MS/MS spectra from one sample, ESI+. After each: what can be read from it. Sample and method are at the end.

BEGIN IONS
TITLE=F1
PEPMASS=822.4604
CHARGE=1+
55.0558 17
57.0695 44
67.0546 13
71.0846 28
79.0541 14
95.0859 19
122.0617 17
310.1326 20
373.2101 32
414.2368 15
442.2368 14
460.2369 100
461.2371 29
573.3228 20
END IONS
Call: Small ions: 95.0859 C7H11+, 79.0541 C6H7+, 71.0846 C5H11+, 67.0546 C5H7+, 57.0695 C4H9+. RT = 2.7 min

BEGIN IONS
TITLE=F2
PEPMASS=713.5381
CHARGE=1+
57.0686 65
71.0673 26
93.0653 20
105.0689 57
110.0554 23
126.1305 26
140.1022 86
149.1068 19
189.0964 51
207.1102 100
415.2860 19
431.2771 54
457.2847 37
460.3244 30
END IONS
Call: Small ions: 57.0686 C4H9+. RT = 3.4 min

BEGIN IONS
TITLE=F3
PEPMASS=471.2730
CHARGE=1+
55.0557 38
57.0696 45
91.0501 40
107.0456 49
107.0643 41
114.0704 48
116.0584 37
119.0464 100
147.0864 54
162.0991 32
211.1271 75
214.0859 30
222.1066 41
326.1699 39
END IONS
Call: Small ions: 57.0696 C4H9+, 55.0557 C4H7+. RT = 2.8 min

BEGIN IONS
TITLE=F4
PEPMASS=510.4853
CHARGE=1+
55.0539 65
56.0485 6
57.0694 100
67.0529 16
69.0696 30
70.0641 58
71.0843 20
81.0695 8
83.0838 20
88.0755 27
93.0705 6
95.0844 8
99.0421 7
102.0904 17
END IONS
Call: Formula candidates: C32H64NO3+ (score 0.79, explains 95%). If C32H64NO3+: fragment formulas: 102.0904 C5H12NO+, 99.0421 C5H7O2+, 95.0844 C7H11+, 93.0705 C7H9+, 88.0755 C4H10NO+, 83.0838 C6H11+, 81.0695 C6H9+, 71.0843 C5H11+, 70.0641 C4H8N+, 69.0696 C5H9+, 67.0529 C5H7+, 57.0694 C4H9+, 56.0485 C3H6N+, 55.0539 C4H7+. RT = 2.9 min

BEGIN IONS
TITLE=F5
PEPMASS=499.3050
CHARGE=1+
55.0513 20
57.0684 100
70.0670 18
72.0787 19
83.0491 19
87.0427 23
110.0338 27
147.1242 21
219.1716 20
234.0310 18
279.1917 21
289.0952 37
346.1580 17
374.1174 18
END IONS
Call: Small ions: 147.1242 C5H15N4O+, 87.0427 C4H7O2+, 57.0684 C4H9+. RT = 3.0 min

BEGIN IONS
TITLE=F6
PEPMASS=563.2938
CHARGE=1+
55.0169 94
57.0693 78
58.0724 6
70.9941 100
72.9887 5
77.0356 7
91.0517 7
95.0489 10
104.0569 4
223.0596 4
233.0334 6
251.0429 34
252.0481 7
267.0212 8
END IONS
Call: Small ions: 57.0693 C4H9+, 55.0169 C3H3O+. RT = 3.0 min

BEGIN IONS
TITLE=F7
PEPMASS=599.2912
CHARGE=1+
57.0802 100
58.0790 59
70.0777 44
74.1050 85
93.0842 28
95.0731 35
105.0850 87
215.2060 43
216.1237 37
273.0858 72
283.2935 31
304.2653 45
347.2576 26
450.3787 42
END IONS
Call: Not annotated. RT = 3.1 min

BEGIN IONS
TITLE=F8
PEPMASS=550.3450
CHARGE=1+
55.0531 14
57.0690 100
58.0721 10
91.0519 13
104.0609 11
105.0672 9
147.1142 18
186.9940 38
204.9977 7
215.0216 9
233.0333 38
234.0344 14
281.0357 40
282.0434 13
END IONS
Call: Small ions: 57.0690 C4H9+, 55.0531 C4H7+. RT = 3.3 min

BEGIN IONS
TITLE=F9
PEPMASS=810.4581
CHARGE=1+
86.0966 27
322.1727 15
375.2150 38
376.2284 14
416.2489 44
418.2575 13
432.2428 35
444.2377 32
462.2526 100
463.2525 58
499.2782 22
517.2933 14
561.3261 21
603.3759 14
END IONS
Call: Small ions: 86.0966 C5H12N+. RT = 2.8 min

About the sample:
Sample origin: Antarctic bacteria
Instrument: Agilent QTOF
Study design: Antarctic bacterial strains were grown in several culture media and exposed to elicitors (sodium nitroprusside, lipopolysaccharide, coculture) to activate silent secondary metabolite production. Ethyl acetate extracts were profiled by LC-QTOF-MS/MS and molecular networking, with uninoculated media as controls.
Medium: M2
Treatment: lipopolysaccharide (LPS)
Study: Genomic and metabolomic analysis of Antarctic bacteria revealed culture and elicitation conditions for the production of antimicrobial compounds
Tags: Metabolome, Antarctic, Bacteria
